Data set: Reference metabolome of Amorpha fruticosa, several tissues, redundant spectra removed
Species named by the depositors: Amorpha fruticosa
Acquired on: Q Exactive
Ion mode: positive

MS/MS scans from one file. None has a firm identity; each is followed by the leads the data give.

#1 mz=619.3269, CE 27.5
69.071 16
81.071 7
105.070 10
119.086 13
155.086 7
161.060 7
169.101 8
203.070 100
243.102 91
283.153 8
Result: Tentative formulas, best first: C37H47O8+ (82% of fragment height). The first would be C37H46O8 as [M+H]+. Assuming C37H47O8+: peaks explained: 243.102 C15H15O3+, 203.070 C12H11O3+, 169.101 C13H13+, 161.060 C10H9O2+, 155.086 C12H11+, 119.086 C9H11+, 105.070 C8H9+, 81.071 C6H9+, 69.071 C5H9+. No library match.

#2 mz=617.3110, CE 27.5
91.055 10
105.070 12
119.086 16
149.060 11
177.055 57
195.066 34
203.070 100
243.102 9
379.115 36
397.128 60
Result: By mass alone: 119.086 C9H11+, 105.070 C8H9+. No formula scored well. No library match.

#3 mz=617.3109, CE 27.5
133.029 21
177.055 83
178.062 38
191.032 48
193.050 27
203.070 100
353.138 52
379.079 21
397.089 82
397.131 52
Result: No formula scored well. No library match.

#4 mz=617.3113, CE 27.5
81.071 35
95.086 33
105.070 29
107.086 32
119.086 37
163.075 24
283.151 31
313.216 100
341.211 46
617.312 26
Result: Tentative formulas, best first: C37H45O8+ (77% of fragment height). The first would be C37H44O8 as [M+H]+. Assuming C37H45O8+: assigned ions: 341.211 C22H29O3+, 313.216 C21H29O2+, 163.075 C10H11O2+, 119.086 C9H11+, 107.086 C8H11+, 105.070 C8H9+, 95.086 C7H11+, 81.071 C6H9+. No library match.

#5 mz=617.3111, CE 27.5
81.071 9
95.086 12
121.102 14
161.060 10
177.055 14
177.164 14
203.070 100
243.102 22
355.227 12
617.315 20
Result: Tentative formulas, best first: C37H45O8+ (81% of fragment height). The first would be C37H44O8 as [M+H]+. Assuming C37H45O8+: main product ions: 355.227 C23H31O3+, 243.102 C15H15O3+, 203.070 C12H11O3+, 177.164 C13H21+, 177.055 C10H9O3+, 161.060 C10H9O2+, 121.102 C9H13+, 95.086 C7H11+, 81.071 C6H9+. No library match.

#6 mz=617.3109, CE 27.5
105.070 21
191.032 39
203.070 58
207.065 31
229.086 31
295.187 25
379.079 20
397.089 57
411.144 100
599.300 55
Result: Losses from the precursor: H2O to 599.300. By mass alone: 105.070 C8H9+. No formula scored well. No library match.

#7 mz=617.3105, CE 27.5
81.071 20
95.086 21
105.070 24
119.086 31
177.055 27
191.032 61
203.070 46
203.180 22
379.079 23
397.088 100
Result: By mass alone: 119.086 C9H11+, 105.070 C8H9+, 95.086 C7H11+. No formula scored well. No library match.

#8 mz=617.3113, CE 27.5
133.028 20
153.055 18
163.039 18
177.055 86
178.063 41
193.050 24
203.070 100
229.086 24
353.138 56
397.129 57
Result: Tentative formulas, best first: C37H45O8+ (94% of fragment height). The first would be C37H44O8 as [M+H]+. Assuming C37H45O8+: peaks explained: 397.129 C22H21O7+, 353.138 C21H21O5+, 229.086 C14H13O3+, 203.070 C12H11O3+, 193.050 C10H9O4+, 177.055 C10H9O3+, 163.039 C9H7O3+, 153.055 C8H9O3+, 133.028 C8H5O2+. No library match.

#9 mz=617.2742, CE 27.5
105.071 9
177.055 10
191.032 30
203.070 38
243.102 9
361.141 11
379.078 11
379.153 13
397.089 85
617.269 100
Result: No formula scored well. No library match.

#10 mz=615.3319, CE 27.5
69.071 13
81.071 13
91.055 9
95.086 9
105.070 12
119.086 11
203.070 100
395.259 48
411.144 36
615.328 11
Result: Tentative formulas, best first: C38H47O7+ (83% of fragment height). The first would be C38H46O7 as [M+H]+. Assuming C38H47O7+: fragments: 411.144 C23H23O7+, 395.259 C26H35O3+, 203.070 C12H11O3+, 119.086 C9H11+, 105.070 C8H9+, 95.086 C7H11+, 91.055 C7H7+, 81.071 C6H9+, 69.071 C5H9+. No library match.

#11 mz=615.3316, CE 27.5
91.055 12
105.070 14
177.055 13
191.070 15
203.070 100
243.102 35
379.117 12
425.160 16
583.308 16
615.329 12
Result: By mass alone: 105.070 C8H9+. No formula scored well. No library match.

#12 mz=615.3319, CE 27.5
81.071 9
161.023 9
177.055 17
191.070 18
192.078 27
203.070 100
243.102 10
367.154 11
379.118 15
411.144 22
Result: Tentative formulas, best first: C38H47O7+ (77% of fragment height). The first would be C38H46O7 as [M+H]+. Assuming C38H47O7+: peaks explained: 411.144 C23H23O7+, 379.118 C22H19O6+, 367.154 C22H23O5+, 243.102 C15H15O3+, 203.070 C12H11O3+, 191.070 C11H11O3+, 177.055 C10H9O3+, 161.023 C9H5O3+, 81.071 C6H9+. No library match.

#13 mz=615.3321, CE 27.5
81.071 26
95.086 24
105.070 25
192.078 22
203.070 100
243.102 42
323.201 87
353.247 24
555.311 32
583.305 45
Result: Losses from the precursor: C2H4O2 to 555.311. Tentative formulas, best first: C38H47O7+ (75% of fragment height). The first would be C38H46O7 as [M+H]+. Assuming C38H47O7+: peaks explained: 583.305 C37H43O6+, 555.311 C36H43O5+, 353.247 C24H33O2+, 323.201 C22H27O2+, 243.102 C15H15O3+, 203.070 C12H11O3+, 105.070 C8H9+, 95.086 C7H11+, 81.071 C6H9+. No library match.

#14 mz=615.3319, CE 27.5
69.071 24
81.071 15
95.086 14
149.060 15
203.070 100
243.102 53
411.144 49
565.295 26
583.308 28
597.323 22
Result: Losses from the precursor: H2O to 597.323. Tentative formulas, best first: C38H47O7+ (79% of fragment height). The first would be C38H46O7 as [M+H]+. Assuming C38H47O7+: fragments: 597.323 C38H45O6+, 583.308 C37H43O6+, 565.295 C37H41O5+, 411.144 C23H23O7+, 243.102 C15H15O3+, 203.070 C12H11O3+, 149.060 C9H9O2+, 95.086 C7H11+, 81.071 C6H9+, 69.071 C5H9+. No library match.

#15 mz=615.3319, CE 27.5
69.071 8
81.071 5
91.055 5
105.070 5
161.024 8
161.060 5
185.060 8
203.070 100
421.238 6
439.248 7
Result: Tentative formulas, best first: C38H47O7+ (79% of fragment height). The first would be C38H46O7 as [M+H]+. Assuming C38H47O7+: peaks explained: 439.248 C27H35O5+, 421.238 C27H33O4+, 203.070 C12H11O3+, 185.060 C12H9O2+, 161.060 C10H9O2+, 161.024 C9H5O3+, 105.070 C8H9+, 91.055 C7H7+, 81.071 C6H9+, 69.071 C5H9+. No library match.
